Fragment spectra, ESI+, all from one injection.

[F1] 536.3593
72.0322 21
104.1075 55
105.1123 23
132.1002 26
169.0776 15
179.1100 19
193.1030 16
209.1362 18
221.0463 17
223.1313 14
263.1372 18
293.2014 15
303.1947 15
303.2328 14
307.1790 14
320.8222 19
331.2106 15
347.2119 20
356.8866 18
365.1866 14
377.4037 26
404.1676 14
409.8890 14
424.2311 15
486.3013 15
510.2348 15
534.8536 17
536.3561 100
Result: Tentatively LDGCC 20:5, CCC=CCC=CCC=CCC=CCC=CCCCC(=O)OCC(O)COC(OCC[N+](C)(C)C)C(=O)[O-] or a related isomer (C30H49NO7, [M+H]+). A better scan would help confirm this. (p = 0.65). RT 6.0 min.
Chance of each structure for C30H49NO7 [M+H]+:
  LDGCC 20:5, CCC=CCC=CCC=CCC=CCC=CCCCC(=O)OCC(O)COC(OCC[N+](C)(C)C)C(=O)[O-] 0.14
  not listed 0.86
Fragment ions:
  104.1075: C5H14NO+
  132.1002: C6H14NO2+
  193.1030: C15H13+
  209.1362: C9H21O5+
  221.0463: C11H9O5+
  223.1313: C13H19O3+
  303.1947: C19H27O3+
  303.2328: C20H31O2+
  331.2106: C17H31O6+
  424.2311: C22H34NO7+
  536.3561: C30H50NO7+ precursor

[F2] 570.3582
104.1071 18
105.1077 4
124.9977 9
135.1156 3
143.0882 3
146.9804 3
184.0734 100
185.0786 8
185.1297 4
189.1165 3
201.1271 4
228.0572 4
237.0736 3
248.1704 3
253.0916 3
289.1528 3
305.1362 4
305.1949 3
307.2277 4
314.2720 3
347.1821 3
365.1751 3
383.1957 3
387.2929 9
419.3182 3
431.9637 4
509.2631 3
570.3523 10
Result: Likely formula C30H52NO7P ([M+H]+, ion C30H53NO7P+). (p = 0.86). RT 6.2 min.
Fragment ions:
  104.1071: C5H14NO+
  570.3523: C30H53NO7P+ precursor

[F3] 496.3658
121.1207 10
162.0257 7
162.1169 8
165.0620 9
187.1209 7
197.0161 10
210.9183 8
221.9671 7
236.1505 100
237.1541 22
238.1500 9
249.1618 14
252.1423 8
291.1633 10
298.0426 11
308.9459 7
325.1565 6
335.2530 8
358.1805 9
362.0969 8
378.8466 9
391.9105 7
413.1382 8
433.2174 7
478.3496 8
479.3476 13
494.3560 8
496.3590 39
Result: Best ion formula, uncertain: C28H50NO6+. (p = 0.56). RT 6.1 min.
Fragment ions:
  236.1505: C10H22NO5+
  249.1618: C19H21+
  252.1423: C10H22NO6+
  478.3496: C28H48NO5+ (loss of H2O)

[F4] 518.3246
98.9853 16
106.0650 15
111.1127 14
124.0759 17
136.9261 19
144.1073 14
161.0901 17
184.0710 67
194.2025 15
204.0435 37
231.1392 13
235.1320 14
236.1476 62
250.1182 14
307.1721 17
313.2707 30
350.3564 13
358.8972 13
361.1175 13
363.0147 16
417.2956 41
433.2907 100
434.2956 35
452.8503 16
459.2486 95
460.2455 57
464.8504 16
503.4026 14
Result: The ion is C24H50NNaO7P+. A better scan would help confirm this. (p = 0.98). RT 6.3 min.
Fragment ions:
  106.0650: C7H8N+
  124.0759: C7H10NO+
  231.1392: C15H19O2+
  313.2707: C19H37O3+
  459.2486: C21H41NaO7P+ (loss of C3H9N)
  460.2455: C20H40NNaO7P+ (loss of C4H10)

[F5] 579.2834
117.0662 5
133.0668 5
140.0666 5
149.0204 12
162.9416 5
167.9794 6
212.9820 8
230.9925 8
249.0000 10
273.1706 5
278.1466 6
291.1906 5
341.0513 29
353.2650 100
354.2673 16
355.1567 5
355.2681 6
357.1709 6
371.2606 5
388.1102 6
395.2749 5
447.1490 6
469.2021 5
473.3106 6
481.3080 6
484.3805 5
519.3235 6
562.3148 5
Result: A weak lead: SQMG 16:0, C25H48O11S, [M+Na]+. (p = 0.63). RT 6.3 min.
Fragment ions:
  133.0668: C6H13OS+
  273.1706: C14H25O5+
  291.1906: C16H28NaO3+
  357.1709: C16H30NaO5S+
  469.2021: C18H38NaO10S+
  481.3080: C25H46NaO7+ (loss of H2O4S)

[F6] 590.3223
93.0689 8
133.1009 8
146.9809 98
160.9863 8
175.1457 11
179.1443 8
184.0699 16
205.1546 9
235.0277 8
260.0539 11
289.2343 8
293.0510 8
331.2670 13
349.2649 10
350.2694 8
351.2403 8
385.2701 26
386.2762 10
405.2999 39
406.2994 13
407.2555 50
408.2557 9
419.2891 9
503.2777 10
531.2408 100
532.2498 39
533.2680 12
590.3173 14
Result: Best ion formula, uncertain: C30H50NNaO7P+. (p = 0.57). RT 6.0 min.
Fragment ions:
  133.1009: C10H13+
  146.9809: C2H5NaO4P+
  179.1443: C12H19O+
  205.1546: C12H22NaO+
  289.2343: C16H33O4+
  331.2670: C22H35O2+
  533.2680: C27H43NaO7P+ (loss of C3H7N)
  590.3173: C30H50NNaO7P+ precursor

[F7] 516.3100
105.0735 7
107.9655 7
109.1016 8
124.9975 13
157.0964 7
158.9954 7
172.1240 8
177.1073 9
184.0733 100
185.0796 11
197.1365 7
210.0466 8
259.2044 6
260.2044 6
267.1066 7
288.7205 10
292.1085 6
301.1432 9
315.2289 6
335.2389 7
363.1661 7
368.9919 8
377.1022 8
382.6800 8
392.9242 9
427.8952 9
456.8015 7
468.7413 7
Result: Best ion formula, uncertain: C26H47NO7P+. (p = 0.54). RT 5.5 min.
Fragment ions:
  109.1016: C8H13+
  184.0733: C5H15NO4P+
  259.2044: C18H27O+
  315.2289: C21H31O2+

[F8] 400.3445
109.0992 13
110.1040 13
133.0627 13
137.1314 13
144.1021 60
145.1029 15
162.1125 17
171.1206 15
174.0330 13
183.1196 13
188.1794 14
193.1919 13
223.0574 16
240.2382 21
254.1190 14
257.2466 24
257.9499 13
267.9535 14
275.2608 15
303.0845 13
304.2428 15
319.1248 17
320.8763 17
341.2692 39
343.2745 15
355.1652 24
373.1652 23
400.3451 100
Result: Best ion formula, uncertain: C23H46NO4+. Much of the strong signal is not assigned to this ion. RT 6.5 min.

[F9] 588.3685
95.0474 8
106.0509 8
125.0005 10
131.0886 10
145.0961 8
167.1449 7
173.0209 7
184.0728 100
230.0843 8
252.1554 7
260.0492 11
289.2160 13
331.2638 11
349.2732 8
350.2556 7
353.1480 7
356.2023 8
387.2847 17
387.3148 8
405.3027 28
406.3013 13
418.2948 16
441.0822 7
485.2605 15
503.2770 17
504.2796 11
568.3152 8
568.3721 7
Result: A weak lead: PC 22:3, C30H54NO8P, [M+H]+. (p = 0.57). RT 5.5 min.
Fragment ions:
  95.0474: C6H7O+
  106.0509: C3H8NO3+
  125.0005: C2H6O4P+
  167.1449: C11H19O+
  173.0209: C3H10O6P+
  184.0728: C5H15NO4P+
  289.2160: C19H29O2+
  331.2638: C22H35O2+
  349.2732: C22H37O3+
  356.2023: C18H31NO4P+
  387.2847: C25H39O3+
  418.2948: C25H40NO4+
  485.2605: C25H42O7P+
  503.2770: C25H44O8P+ (loss of C5H11N)

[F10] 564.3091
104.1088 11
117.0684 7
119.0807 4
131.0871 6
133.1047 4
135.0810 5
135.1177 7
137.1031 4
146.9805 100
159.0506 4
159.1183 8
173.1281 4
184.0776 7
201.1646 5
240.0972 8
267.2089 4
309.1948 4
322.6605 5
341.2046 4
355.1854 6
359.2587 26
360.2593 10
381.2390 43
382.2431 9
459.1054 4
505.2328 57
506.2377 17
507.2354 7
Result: Likely the lipid LPC 20:5 (C28H48NO7P, [M+Na]+). (p = 0.80). RT 5.8 min.
Fragment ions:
  104.1088: C5H14NO+
  131.0871: C10H11+
  135.0810: C9H11O+
  135.1177: C10H15+
  146.9805: C2H5NaO4P+
  159.1183: C12H15+
  184.0776: C12H10NO+
  201.1646: C15H21+
  505.2328: C25H39NaO7P+ (loss of C3H9N)

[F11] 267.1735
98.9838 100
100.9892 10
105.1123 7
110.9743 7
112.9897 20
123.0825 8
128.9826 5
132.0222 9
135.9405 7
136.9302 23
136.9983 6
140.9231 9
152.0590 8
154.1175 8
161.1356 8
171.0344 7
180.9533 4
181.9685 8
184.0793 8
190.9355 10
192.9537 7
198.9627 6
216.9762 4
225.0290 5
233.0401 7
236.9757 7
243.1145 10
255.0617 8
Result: Best ion formula, uncertain: C12H28O4P+. A better scan would help confirm this. (p = 0.76). RT 6.3 min.
Fragment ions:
  98.9838: H4O4P+

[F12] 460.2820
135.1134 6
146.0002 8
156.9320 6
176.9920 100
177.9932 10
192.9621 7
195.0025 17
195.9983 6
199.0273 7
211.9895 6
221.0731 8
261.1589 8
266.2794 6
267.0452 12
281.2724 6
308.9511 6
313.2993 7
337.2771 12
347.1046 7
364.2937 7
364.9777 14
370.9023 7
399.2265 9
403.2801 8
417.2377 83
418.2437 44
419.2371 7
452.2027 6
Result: A weak lead: LPE O-16:1, C21H44NO6P, [M+Na]+. (p = 0.57). RT 6.4 min.
Fragment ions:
  146.0002: C4H5NO3P+
  176.9920: C3H7NaO5P+
  195.0025: C3H9NaO6P+
  399.2265: C19H37NaO5P+ (loss of C2H7NO)
  417.2377: C19H39NaO6P+ (loss of C2H5N)

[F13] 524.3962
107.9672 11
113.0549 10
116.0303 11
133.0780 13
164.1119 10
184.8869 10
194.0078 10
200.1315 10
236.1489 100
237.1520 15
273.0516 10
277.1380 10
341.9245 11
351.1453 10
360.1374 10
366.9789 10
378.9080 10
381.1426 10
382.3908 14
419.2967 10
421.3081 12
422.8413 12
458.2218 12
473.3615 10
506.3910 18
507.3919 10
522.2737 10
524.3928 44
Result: Best ion formula, uncertain: C30H54NO6+. RT 6.5 min.

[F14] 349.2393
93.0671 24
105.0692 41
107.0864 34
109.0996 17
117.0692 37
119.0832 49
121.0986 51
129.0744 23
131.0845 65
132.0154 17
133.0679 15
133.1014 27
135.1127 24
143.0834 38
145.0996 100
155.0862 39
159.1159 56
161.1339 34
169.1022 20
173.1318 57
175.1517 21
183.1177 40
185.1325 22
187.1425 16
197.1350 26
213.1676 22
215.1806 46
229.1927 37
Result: Best ion formula, uncertain: C21H33O4+. (p = 0.79). RT 5.8 min.
Fragment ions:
  105.0692: C8H9+
  107.0864: C8H11+
  109.0996: C8H13+
  117.0692: C9H9+
  131.0845: C10H11+
  133.1014: C10H13+
  145.0996: C11H13+
  155.0862: C12H11+
  159.1159: C12H15+
  161.1339: C12H17+
  169.1022: C13H13+
  173.1318: C13H17+
  183.1177: C14H15+
  185.1325: C14H17+
  215.1806: C16H23+
  229.1927: C17H25+

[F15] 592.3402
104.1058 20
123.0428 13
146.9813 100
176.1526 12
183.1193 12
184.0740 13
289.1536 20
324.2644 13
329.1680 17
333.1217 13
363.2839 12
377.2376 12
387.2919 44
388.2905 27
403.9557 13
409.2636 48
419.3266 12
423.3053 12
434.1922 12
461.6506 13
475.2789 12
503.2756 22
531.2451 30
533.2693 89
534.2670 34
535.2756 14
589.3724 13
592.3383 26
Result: Likely the lipid LPC 22:5 (C30H52NO7P, [M+Na]+). A better scan would help confirm this. (p = 0.76). RT 6.2 min.
Fragment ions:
  104.1058: C5H14NO+
  146.9813: C2H5NaO4P+
  333.1217: C16H23NaO4P+
  533.2693: C27H43NaO7P+ (loss of C3H9N)
  592.3383: C30H52NNaO7P+ precursor

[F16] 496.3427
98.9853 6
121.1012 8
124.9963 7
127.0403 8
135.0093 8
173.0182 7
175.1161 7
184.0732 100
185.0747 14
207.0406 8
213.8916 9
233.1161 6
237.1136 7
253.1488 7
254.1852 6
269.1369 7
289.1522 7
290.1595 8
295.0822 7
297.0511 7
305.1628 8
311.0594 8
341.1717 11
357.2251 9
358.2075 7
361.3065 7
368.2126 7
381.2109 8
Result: Best ion formula, uncertain: C24H51NO7P+. (p = 0.85). RT 6.2 min.
Fragment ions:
  98.9853: H4O4P+
  121.1012: C9H13+
  127.0403: C6H7O3+
  184.0732: C5H15NO4P+
  207.0406: C7H12O5P+
  233.1161: C14H17O3+
  237.1136: C13H17O4+
  254.1852: C11H29NO3P+
  341.1717: C14H30O7P+

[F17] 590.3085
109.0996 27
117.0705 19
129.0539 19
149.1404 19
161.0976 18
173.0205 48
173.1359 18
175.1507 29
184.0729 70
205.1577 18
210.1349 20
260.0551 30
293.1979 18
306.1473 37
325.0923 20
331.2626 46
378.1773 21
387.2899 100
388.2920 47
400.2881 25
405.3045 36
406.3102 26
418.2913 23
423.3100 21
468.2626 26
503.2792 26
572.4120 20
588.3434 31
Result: Likely formula C28H48NO10P ([M+H]+, ion C28H49NO10P+). A better scan would help confirm this. (p = 0.80). RT 5.6 min.
Chance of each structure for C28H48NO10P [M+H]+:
  CCCCCc1oc(C=CCCCCCCCCC(=O)OCC(O)COP(=O)(O)OCC(N)C(=O)O)c(C)c1C (in silico) 0.12
  not listed 0.88
Fragment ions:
  109.0996: C8H13+
  117.0705: C9H9+
  129.0539: C6H9O3+
  161.0976: C11H13O+
  173.0205: C3H10O6P+
  184.0729: C5H15NO4P+
  205.1577: C14H21O+
  210.1349: C8H20NO5+
  293.1979: C14H29O6+
  331.2626: C22H35O2+
  387.2899: C25H39O3+
  405.3045: C25H41O4+
  406.3102: C21H45NO4P+
  423.3100: C25H43O5+

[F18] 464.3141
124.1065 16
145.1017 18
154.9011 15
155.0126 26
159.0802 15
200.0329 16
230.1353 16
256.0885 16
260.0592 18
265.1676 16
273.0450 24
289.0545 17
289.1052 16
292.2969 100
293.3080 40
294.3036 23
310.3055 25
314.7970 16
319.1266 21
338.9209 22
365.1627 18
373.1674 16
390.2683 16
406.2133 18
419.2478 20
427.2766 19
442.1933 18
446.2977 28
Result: Best ion formula, uncertain: C23H47NO6P+. A better scan would help confirm this. Much of the strong signal is not assigned to this ion. RT 6.5 min.

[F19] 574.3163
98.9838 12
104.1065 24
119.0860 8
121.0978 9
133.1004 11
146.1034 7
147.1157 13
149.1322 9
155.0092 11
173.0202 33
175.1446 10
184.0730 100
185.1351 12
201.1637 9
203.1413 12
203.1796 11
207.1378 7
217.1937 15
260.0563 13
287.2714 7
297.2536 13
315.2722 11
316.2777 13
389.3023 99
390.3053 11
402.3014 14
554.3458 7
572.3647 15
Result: A weak lead: LPS 22:4, C28H48NO9P, [M+H]+. (p = 0.57). RT 6.5 min.
Fragment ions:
  98.9838: H4O4P+
  104.1065: C5H14NO+
  119.0860: C9H11+
  133.1004: C10H13+
  147.1157: C11H15+
  149.1322: C11H17+
  155.0092: C3H8O5P+
  173.0202: C3H10O6P+
  184.0730: C5H15NO4P+
  201.1637: C15H21+
  203.1413: C14H19O+
  203.1796: C15H23+
  207.1378: C13H19O2+
  217.1937: C16H25+
  260.0563: C13H10NO5+
  287.2714: C21H35+
  389.3023: C25H41O3+
  402.3014: C25H40NO3+

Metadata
Organism: Acropora yongei
Acquired on: maXis
Extract: 70% methanol
Method: C18 UPLC, positive ESI, maXis Q-TOF
Material: coral tissue extract
Title: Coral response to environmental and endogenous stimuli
Tags: coral, bleaching, growth, ontogeny
